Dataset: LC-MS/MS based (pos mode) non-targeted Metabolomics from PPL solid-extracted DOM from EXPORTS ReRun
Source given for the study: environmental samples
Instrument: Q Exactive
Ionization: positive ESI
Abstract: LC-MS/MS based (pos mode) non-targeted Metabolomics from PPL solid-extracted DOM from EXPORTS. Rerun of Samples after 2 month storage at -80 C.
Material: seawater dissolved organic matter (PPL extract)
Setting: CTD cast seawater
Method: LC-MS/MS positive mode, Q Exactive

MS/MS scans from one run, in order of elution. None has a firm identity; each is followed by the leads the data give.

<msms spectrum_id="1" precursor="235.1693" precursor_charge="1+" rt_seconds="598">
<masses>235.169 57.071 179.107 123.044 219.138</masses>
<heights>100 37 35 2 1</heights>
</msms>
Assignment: [M+H]+ of C15H22O2, probably 3,5-Ditert-butyl-4-hydroxybenzaldehyde, CC(C)(C)c1cc(C=O)cc(C(C)(C)C)c1O. Confidence 0.88.
Structure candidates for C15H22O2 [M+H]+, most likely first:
  3,5-Ditert-butyl-4-hydroxybenzaldehyde, CC(C)(C)c1cc(C=O)cc(C(C)(C)C)c1O, p=0.88
  3,5-Di-tert-butylsalicylaldehyde, CC(C)(C)c1cc(C=O)c(O)c(C(C)(C)C)c1, p=0.06
  other, p=0.06
Annotated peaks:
  m/z 57.071 C4H9+
  m/z 123.044 C7H7O2+
  m/z 179.107 C11H15O2+ (C4H8 lost)
  m/z 235.169 C15H23O2+ (precursor)

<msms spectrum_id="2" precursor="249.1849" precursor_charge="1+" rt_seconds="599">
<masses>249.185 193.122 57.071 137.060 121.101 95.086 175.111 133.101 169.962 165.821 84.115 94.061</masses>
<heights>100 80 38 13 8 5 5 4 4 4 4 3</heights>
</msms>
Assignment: [M+H]+ of C16H24O2, probably 3',5'-Bis(tert-butyl)-4'-hydroxyacetophenone, CC(=O)c1cc(C(C)(C)C)c(O)c(C(C)(C)C)c1. Confidence 0.74.
Structure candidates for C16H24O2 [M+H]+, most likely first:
  3',5'-Bis(tert-butyl)-4'-hydroxyacetophenone, CC(=O)c1cc(C(C)(C)C)c(O)c(C(C)(C)C)c1, p=0.74
  1-(3,5-ditert-butyl-2-hydroxyphenyl)ethanone, CC(=O)c1cc(C(C)(C)C)cc(C(C)(C)C)c1O, p=0.03
  7-tert-butyl-2,2,8-trimethyl-3,4-dihydrochromen-6-ol, Cc1c2c(cc(O)c1C(C)(C)C)CCC(C)(C)O2, p=0.03
  other, p=0.20
Annotated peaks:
  m/z 57.071 C4H9+
  m/z 95.086 C7H11+
  m/z 121.101 C9H13+
  m/z 133.101 C10H13+
  m/z 137.060 C8H9O2+
  m/z 193.122 C12H17O2+ (C4H8 lost)
  m/z 249.185 C16H25O2+ (precursor)

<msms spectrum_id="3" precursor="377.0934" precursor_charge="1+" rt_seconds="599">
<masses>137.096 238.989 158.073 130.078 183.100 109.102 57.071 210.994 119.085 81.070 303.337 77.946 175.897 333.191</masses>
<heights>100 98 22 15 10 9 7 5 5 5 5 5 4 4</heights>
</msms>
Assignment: By mass alone: 137.096 C9H13O+, 119.085 C9H11+, 109.102 C8H13+, 81.070 C6H9+.

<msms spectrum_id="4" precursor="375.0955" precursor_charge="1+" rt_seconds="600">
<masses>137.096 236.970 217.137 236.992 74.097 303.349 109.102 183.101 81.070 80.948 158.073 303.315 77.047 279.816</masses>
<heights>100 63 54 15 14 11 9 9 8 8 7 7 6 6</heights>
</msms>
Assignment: By mass alone: 137.096 C9H13O+, 109.102 C8H13+, 81.070 C6H9+, 74.097 C4H12N+.

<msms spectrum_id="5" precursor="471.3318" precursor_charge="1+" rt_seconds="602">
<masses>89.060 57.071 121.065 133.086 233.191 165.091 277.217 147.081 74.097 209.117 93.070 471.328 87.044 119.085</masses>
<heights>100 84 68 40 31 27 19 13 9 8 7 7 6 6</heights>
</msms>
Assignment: [M+H]+ of C26H46O7, probably CC(C)(C)CC(C)(C)c1ccc(OCCOCCOCCOCCOCCOCCO)cc1. Likely class: Benzene and substituted derivatives. Confidence 0.77.
Structure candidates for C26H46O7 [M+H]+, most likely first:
  CC(C)(C)CC(C)(C)c1ccc(OCCOCCOCCOCCOCCOCCO)cc1, p=0.77
  other, p=0.23
Annotated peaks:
  m/z 57.071 C4H9+
  m/z 87.044 C4H7O2+
  m/z 93.070 C7H9+
  m/z 119.085 C9H11+
  m/z 121.065 C8H9O+
  m/z 147.081 C10H11O+
  m/z 165.091 C10H13O2+
  m/z 233.191 C16H25O+
  m/z 277.217 C18H29O2+
  m/z 471.328 C26H47O7+ (precursor)

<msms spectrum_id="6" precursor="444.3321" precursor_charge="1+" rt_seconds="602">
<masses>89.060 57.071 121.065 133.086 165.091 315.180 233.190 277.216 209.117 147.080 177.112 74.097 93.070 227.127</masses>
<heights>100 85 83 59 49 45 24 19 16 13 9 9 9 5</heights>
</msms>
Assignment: [M+NH4]+ of C24H42O6, probably CC(C)(C)CC(C)(C)c1ccc(OCCOCCOCCOCCOCCO)cc1. Confidence 0.77.
Structure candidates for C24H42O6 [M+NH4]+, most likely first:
  CC(C)(C)CC(C)(C)c1ccc(OCCOCCOCCOCCOCCO)cc1, p=0.77
  other, p=0.23
Annotated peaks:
  m/z 57.071 C4H9+
  m/z 93.070 C7H9+
  m/z 121.065 C8H9O+
  m/z 147.080 C10H11O+
  m/z 165.091 C10H13O2+
  m/z 209.117 C12H17O3+
  m/z 233.190 C16H25O+
  m/z 315.180 C16H27O6+

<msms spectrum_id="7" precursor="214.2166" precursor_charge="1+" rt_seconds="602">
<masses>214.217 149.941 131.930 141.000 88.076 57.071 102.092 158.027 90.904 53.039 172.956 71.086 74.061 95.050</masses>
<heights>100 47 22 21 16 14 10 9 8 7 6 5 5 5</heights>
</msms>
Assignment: Best ion formula, uncertain: C13H28NO+.

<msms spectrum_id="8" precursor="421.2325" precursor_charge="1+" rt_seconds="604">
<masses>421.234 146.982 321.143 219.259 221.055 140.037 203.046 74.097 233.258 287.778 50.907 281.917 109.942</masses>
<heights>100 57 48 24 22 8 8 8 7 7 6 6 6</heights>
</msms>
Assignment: [M+Na]+ of C18H39O7P; best candidate, uncertain: Tri(butoxyethyl)phosphate, CCCCOCCOP(=O)(OCCOCCCC)OCCOCCCC.

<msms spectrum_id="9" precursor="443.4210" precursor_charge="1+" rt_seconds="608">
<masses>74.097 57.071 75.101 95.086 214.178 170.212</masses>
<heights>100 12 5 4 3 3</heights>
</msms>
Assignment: Ranked ion formulas (unconfirmed): C26H55N2O3+ 0.51. If right, neutral C26H54N2O3, [M+H]+. Assuming C26H55N2O3+: fragments: 74.097 C4H12N+, 57.071 C4H9+.

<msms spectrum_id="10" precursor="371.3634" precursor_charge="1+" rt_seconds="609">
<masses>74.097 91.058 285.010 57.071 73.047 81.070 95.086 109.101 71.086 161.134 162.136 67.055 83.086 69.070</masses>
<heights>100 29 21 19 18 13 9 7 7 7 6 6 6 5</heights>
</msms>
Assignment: Best ion formula, uncertain: C22H47N2O2+. Confidence 0.86.
Annotated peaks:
  m/z 57.071 C4H9+
  m/z 67.055 C5H7+
  m/z 69.070 C5H9+
  m/z 71.086 C5H11+
  m/z 74.097 C4H12N+
  m/z 81.070 C6H9+
  m/z 83.086 C6H11+
  m/z 95.086 C7H11+
  m/z 109.101 C8H13+

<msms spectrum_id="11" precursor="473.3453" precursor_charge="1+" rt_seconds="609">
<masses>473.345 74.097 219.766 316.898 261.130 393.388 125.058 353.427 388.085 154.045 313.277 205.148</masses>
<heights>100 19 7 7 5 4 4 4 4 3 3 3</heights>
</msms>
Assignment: Best ion formula, uncertain: C24H50NaO7+. This ion alone may not settle the call.

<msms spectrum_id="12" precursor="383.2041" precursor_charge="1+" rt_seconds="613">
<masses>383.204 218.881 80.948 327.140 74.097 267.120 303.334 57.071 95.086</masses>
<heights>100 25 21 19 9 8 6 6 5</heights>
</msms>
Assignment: Best ion formula, uncertain: C18H32NaO7+.

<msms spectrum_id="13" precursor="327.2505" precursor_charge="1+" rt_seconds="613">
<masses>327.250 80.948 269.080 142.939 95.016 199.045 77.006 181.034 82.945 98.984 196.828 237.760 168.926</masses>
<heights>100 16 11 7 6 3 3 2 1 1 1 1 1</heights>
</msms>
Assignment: Composition C17H36NaO4+; not identified further. This ion alone may not settle the call.

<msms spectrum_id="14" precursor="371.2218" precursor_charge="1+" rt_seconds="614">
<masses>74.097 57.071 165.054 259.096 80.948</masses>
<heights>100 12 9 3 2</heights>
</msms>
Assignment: Composition C23H31O4+; not identified further. This scan alone may not settle the call. Some main peaks are unassigned, so the spectrum may be mixed.

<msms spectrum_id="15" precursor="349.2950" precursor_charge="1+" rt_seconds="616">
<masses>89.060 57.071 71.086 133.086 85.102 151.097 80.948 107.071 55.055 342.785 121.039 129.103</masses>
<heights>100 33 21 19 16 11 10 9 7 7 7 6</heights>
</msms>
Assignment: Tentatively 2-[2-[2-(2-undecoxyethoxy)ethoxy]ethoxy]ethanol, CCCCCCCCCCCOCCOCCOCCOCCO or a related isomer (C19H40O5, [M+H]+). Confidence 0.70.
Structure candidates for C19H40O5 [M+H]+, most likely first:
  2-[2-[2-(2-undecoxyethoxy)ethoxy]ethoxy]ethanol, CCCCCCCCCCCOCCOCCOCCOCCO, p=0.70
  other, p=0.30
Annotated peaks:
  m/z 55.055 C4H7+
  m/z 57.071 C4H9+
  m/z 71.086 C5H11+
  m/z 85.102 C6H13+
  m/z 107.071 C4H11O3+
  m/z 151.097 C6H15O4+

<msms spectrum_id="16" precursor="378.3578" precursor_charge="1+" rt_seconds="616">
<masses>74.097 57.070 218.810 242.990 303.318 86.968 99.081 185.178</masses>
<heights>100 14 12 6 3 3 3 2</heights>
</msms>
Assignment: By mass alone: 74.097 C4H12N+, 57.070 C4H9+.

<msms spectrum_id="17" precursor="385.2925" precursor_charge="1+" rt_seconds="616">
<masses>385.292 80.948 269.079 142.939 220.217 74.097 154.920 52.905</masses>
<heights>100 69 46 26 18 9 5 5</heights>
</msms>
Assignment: Best ion formula, uncertain: C20H42NaO5+. This ion alone may not settle the call. Some main peaks are unassigned, so the spectrum may be mixed.

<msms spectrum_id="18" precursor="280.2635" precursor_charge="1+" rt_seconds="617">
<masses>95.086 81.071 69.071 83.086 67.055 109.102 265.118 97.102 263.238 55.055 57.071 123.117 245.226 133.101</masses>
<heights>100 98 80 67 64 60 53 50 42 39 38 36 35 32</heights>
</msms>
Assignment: A weak lead: FA 18:2 amide, C18H33NO, [M+H]+. Confidence 0.66.
Annotated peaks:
  m/z 55.055 C4H7+
  m/z 57.071 C4H9+
  m/z 67.055 C5H7+
  m/z 69.071 C5H9+
  m/z 81.071 C6H9+
  m/z 83.086 C6H11+
  m/z 95.086 C7H11+
  m/z 97.102 C7H13+
  m/z 109.102 C8H13+
  m/z 123.117 C9H15+
  m/z 133.101 C10H13+
  m/z 245.226 C18H29+ (H2O + NH3 lost)
  m/z 263.238 C18H31O+ (NH3 lost)

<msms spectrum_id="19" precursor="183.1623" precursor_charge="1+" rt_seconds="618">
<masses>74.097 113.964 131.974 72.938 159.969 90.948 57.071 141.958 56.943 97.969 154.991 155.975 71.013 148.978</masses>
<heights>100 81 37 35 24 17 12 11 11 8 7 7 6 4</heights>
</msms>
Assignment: By mass alone: 74.097 C4H12N+.

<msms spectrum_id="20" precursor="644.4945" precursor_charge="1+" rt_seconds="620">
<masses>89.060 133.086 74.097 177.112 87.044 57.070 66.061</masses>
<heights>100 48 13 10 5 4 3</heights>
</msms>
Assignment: Tentatively CCCCCCCCCCCCOCCOCCOCCOCCOCCOCCOCCOCCOCCOCCO or a related isomer (C32H66O11, [M+NH4]+). Confidence 0.65.
Structure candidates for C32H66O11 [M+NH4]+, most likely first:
  CCCCCCCCCCCCOCCOCCOCCOCCOCCOCCOCCOCCOCCOCCO, p=0.65
  other, p=0.35
Annotated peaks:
  m/z 57.070 C4H9+
  m/z 87.044 C4H7O2+
  m/z 89.060 C4H9O2+
  m/z 133.086 C6H13O3+
  m/z 177.112 C8H17O4+

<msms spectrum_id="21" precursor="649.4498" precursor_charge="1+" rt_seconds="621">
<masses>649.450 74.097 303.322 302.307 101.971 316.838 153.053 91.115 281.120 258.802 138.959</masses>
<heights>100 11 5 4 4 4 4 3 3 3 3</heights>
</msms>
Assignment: Composition C32H66NaO11+; not identified further. This ion alone may not settle the call.

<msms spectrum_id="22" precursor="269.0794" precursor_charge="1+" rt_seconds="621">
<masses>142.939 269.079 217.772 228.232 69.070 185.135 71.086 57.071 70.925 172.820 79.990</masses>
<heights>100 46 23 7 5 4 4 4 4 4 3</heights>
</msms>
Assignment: By mass alone: 69.070 C5H9+. Ranked ion formulas (unconfirmed): C11H22ClOS2+ 0.09.

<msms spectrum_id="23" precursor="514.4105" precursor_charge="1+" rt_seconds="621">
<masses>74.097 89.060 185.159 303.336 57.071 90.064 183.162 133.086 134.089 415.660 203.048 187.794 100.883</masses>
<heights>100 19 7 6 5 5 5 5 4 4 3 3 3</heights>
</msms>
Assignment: Ranked ion formulas (unconfirmed): C29H56NO6+ 0.74. Assuming C29H56NO6+: main product ions: 74.097 C4H12N+, 57.071 C4H9+.

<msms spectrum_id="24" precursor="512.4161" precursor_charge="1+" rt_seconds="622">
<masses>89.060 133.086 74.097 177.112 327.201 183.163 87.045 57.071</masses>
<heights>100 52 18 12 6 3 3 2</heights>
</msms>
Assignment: Tentatively Dodecylheptaglycol, CCCCCCCCCCCCOCCOCCOCCOCCOCCOCCOCCO or a related isomer (C26H54O8, [M+NH4]+). Confidence 0.57.
Structure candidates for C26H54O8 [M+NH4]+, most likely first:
  Dodecylheptaglycol, CCCCCCCCCCCCOCCOCCOCCOCCOCCOCCOCCO, p=0.57
  other, p=0.43
Annotated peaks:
  m/z 89.060 C4H9O2+
  m/z 133.086 C6H13O3+
  m/z 177.112 C8H17O4+
  m/z 327.201 C14H31O8+

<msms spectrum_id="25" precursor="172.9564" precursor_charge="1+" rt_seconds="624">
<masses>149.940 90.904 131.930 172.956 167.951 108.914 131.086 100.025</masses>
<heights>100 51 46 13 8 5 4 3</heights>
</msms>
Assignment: Likely inorganic or metal-containing ion. Confidence 0.80.

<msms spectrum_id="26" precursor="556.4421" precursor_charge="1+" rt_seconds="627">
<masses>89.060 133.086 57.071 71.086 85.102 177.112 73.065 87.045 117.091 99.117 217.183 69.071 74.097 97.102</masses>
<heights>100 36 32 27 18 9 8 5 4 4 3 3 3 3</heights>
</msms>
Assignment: [M+NH4]+ of C28H58O9; probably Octaethylene glycol monododecyl ether, CCCCCCCCCCCCOCCOCCOCCOCCOCCOCCOCCOCCO or a near isomer. Likely class: Organooxygen compounds. Confidence 0.74.
Structure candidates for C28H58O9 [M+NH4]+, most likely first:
  Octaethylene glycol monododecyl ether, CCCCCCCCCCCCOCCOCCOCCOCCOCCOCCOCCOCCO, p=0.74
  other, p=0.26
Annotated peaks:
  m/z 57.071 C4H9+
  m/z 71.086 C5H11+
  m/z 73.065 C4H9O+
  m/z 85.102 C6H13+
  m/z 87.045 C4H7O2+
  m/z 89.060 C4H9O2+
  m/z 133.086 C6H13O3+
  m/z 177.112 C8H17O4+

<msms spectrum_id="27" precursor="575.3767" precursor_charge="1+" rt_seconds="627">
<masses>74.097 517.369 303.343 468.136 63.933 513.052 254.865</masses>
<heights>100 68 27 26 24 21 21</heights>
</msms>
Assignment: Composition C28H56NaO10+; not identified further. This ion alone may not settle the call.

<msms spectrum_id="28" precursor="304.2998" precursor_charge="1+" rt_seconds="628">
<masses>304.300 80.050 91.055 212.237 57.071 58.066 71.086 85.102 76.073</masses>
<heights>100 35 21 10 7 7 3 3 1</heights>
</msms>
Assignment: [M]+ of C21H38N; probably Benzododecinium, CCCCCCCCCCCC[N+](C)(C)Cc1ccccc1 or a near isomer. Confidence 0.71.
Structure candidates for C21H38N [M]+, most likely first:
  Benzododecinium, CCCCCCCCCCCC[N+](C)(C)Cc1ccccc1, p=0.71
  Cetylpyridinium, CCCCCCCCCCCCCCCC[n+]1ccccc1, p=0.06
  other, p=0.23
Annotated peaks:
  m/z 57.071 C4H9+
  m/z 58.066 C3H8N+
  m/z 71.086 C5H11+
  m/z 80.050 C5H6N+
  m/z 85.102 C6H13+
  m/z 91.055 C7H7+
  m/z 212.237 C14H30N+ (C7H8 lost)
  m/z 304.300 C21H38N+ (precursor)

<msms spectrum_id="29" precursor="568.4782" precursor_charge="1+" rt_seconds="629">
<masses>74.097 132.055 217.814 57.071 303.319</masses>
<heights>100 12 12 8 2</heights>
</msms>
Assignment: Composition C30H66NO8+; not identified further. This scan alone may not settle the call. Confidence 0.94.
Annotated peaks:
  m/z 57.071 C4H9+
